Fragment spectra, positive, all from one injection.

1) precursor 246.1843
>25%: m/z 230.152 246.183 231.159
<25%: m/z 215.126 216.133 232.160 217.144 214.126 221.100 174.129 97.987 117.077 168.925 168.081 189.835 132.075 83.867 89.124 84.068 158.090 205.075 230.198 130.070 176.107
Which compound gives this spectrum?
Tentative composition C16H24NO+. This scan alone may not settle the call. Confidence 0.69. RT = 6.5 min

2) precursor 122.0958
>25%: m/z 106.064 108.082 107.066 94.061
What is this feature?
Main product ions: 108.082 C7H10N+, 106.064 C7H8N+. Tentatively N,N-Dimethylaniline, CN(C)c1ccccc1 or a related isomer (C8H11N, [M+H]+). Confidence 0.53. RT = 6.7 min.
Possible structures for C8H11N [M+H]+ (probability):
- N,N-Dimethylaniline, CN(C)c1ccccc1 (48%)
- none of these (52%)

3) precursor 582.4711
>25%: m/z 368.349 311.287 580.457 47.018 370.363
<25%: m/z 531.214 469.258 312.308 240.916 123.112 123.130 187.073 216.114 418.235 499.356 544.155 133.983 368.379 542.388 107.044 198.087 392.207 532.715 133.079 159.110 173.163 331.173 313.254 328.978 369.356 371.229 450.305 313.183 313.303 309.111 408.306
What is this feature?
Tentative composition C34H64NO6+. This scan alone may not settle the call. Some main peaks are unassigned, so the spectrum may be mixed. RT = 6.9 min

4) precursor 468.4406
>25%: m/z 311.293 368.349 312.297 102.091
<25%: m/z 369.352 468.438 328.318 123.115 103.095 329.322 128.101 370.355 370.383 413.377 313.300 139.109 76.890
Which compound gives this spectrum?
Fragments: 368.349 C23H46NO2+, 328.318 C20H42NO2+, 311.293 C20H39O2+, 102.091 C5H12NO+. Tentatively CCCCCCCCCCCCCCCCCC(=O)OCCN1C(C)(C)CC(O)CC1(C)C or a related isomer (C29H57NO3, [M+H]+). Confidence 0.65. RT = 6.4 min.
Possible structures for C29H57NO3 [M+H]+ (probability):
- CCCCCCCCCCCCCCCCCC(=O)OCCN1C(C)(C)CC(O)CC1(C)C (65%)
- none of these (35%)

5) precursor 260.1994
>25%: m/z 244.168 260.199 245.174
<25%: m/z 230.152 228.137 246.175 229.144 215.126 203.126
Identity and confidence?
Fragment formulas: 244.168 C16H22NO+, 230.152 C15H20NO+. Likely formula C17H25NO ([M+H]+, ion C17H26NO+). Confidence 0.82. RT = 6.8 min

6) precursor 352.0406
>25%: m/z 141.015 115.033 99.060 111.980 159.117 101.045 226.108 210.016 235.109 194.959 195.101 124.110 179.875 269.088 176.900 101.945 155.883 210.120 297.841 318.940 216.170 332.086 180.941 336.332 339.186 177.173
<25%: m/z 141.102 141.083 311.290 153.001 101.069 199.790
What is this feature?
Main product ions: 115.033 C4H7N2S+, 101.945 C2NS2+. The ion is C14H14N3O4S2+. Some main peaks are unassigned, so the spectrum may be mixed. RT = 6.7 min

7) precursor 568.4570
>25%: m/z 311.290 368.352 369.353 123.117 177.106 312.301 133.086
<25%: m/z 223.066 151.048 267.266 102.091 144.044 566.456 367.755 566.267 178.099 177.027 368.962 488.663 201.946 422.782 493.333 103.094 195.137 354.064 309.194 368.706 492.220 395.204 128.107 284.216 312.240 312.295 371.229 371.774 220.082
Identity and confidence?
Likely formula C33H61NO6 ([M+H]+, ion C33H62NO6+). This scan alone may not settle the call. Confidence 0.75. RT = 6.6 min.
Possible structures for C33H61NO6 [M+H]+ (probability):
- CCCCCCCCCCCCCCCCCC(=O)OCCN1C(C)(C)CC(OC(=O)CCC(=O)O)CC1(C)C (in silico) (16%)
- none of these (84%)

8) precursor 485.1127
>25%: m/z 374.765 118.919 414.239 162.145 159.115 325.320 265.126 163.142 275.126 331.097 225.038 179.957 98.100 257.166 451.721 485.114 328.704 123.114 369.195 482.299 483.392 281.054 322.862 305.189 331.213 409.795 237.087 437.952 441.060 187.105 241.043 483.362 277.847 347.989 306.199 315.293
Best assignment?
Tentative composition C23H21F3N2NaO3S+. This ion alone may not settle the call. Some main peaks are unassigned, so the spectrum may be mixed. RT = 6.7 min

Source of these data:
Mass spectrometer: maXis
Preparation in this study: Stock compounds (10 mM DMSO) pooled per row into methanol, diluted to 10 µM; Kinetex C18 column, 7 min water-acetonitrile gradient with 0.1% formic acid; Bruker maXis qTOF, positive ESI, data-dependent MS/MS.
Sample metadata: extract: methanol; dose: 10 µM; run type: standard
Dataset: NIH Pharmacologically Active Library
Accession: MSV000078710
